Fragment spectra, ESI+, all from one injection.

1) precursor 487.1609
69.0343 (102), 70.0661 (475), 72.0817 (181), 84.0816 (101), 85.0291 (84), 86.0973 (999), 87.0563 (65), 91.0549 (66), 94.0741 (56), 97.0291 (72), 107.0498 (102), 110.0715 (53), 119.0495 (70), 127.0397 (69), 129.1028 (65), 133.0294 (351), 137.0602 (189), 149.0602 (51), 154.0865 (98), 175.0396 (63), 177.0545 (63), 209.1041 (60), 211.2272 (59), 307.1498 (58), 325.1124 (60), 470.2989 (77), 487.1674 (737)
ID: Low-mass fragments fit 107.0498 C7H7O+, 86.0973 C5H12N+, 85.0291 C4H5O2+, 84.0816 C5H10N+, 69.0343 C4H5O+. Often a marker: 86.0973 (leucine or isoleucine immonium); isomers are possible. Retention time: 458 s.

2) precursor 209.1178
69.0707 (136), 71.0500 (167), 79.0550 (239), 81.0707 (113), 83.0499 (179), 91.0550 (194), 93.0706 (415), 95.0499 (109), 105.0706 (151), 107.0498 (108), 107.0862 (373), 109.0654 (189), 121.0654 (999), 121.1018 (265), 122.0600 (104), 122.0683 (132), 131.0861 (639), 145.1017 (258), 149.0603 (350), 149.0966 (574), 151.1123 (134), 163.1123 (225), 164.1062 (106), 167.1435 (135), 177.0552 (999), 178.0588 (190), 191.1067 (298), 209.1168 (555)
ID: Mass differences fit H2O to 191.1067, CH2O2 to 163.1123, C2H4O2 to 149.0966, CH2O2 + H2O to 145.1017. Low-mass fragments fit 149.0966 C10H13O+, 131.0861 C10H11+, 121.0654 C8H9O+, 107.0862 C8H11+, 93.0706 C7H9+. Retention time: 459 s.

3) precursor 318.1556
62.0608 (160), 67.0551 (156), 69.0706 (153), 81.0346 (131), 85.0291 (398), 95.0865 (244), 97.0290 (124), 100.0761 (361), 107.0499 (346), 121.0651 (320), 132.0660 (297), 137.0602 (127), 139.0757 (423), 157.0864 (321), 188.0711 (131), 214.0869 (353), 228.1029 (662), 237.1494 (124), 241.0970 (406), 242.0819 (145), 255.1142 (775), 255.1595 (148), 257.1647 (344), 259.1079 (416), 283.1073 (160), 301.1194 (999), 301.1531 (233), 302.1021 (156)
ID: Tentative composition C14H24NO7+. Retention time: 461 s.

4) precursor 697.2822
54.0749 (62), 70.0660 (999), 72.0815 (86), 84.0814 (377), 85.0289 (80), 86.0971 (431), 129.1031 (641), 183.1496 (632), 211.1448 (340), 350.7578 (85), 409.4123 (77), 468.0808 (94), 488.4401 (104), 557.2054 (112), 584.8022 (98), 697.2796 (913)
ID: Low-mass fragments fit 129.1031 C6H13N2O+, 86.0971 C5H12N+, 85.0289 C4H5O2+, 84.0814 C5H10N+, 72.0815 C4H10N+. Often a marker: 86.0971 (leucine or isoleucine immonium), 84.0814 (lysine or pipecolate immonium); isomers are possible. Retention time: 461 s.

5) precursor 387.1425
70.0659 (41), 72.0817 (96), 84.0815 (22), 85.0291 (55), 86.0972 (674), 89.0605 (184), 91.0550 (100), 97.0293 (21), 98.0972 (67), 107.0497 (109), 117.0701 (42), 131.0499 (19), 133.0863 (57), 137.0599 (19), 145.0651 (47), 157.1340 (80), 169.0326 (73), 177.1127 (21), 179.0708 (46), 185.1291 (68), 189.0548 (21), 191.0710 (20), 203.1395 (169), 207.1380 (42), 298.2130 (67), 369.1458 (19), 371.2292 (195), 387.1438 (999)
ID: Low-mass fragments fit 157.1340 C8H17N2O+, 107.0497 C7H7O+, 91.0550 C7H7+, 89.0605 C4H9O2+, 86.0972 C5H12N+. Often a marker: 89.0605 (polyethylene glycol unit), 86.0972 (leucine or isoleucine immonium); isomers are possible. Retention time: 463 s.

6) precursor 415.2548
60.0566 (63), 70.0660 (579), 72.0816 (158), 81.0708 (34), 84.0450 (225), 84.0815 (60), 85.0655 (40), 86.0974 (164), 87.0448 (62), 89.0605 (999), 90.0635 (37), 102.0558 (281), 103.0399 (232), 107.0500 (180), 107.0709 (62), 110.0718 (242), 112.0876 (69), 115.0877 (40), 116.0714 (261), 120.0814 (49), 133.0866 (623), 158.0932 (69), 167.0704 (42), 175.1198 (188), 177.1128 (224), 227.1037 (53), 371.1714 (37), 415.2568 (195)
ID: Low-mass fragments fit 133.0866 C6H13O3+, 116.0714 C5H10NO2+, 102.0558 C4H8NO2+, 89.0605 C4H9O2+, 70.0660 C4H8N+. Often a marker: 133.0866 (polyethylene glycol unit), 89.0605 (polyethylene glycol unit), 70.0660 (proline immonium); isomers are possible. Retention time: 463 s.

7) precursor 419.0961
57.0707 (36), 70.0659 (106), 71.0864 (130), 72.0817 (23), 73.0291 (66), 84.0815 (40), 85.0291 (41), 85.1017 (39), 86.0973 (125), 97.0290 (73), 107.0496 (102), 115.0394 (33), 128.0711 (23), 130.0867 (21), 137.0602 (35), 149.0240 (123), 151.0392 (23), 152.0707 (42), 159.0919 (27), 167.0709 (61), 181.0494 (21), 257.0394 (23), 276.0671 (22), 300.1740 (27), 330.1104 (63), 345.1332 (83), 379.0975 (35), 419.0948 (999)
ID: Low-mass fragments fit 107.0496 C7H7O+, 97.0290 C5H5O2+, 86.0973 C5H12N+, 73.0291 C3H5O2+, 70.0659 C4H8N+. Often a marker: 86.0973 (leucine or isoleucine immonium), 70.0659 (proline immonium); isomers are possible. Retention time: 466 s.

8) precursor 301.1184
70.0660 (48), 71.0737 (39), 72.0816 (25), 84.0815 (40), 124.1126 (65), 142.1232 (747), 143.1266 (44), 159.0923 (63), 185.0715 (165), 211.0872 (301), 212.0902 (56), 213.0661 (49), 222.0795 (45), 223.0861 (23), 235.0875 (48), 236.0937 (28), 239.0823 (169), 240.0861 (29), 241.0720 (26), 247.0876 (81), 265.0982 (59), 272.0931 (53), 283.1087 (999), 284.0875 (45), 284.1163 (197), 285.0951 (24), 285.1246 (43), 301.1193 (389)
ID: Tentatively 3,4,5-trihydroxy-1-(9H-pyrido[3,4-b]indol-1-yl)pentan-1-one, O=C(CC(O)C(O)CO)c1nccc2c1[nH]c1ccccc12 (C16H16N2O4, [M+H]+). Likely class: Harmala alkaloids. Retention time: 468 s.
Possible structures for C16H16N2O4 [M+H]+ (probability): 3,4,5-trihydroxy-1-(9H-pyrido[3,4-b]indol-1-yl)pentan-1-one, O=C(CC(O)C(O)CO)c1nccc2c1[nH]c1ccccc12 50%; 3,4,5-trihydroxy-2-(9H-pyrido[3,4-b]indol-1-yl)pentanal, O=CC(c1nccc2c1[nH]c1ccccc12)C(O)C(O)CO 5%; something else 45%

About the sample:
Sample origin: Cyrtopodium glutiniferum
MS platform: Q Exactive Plus
Preparation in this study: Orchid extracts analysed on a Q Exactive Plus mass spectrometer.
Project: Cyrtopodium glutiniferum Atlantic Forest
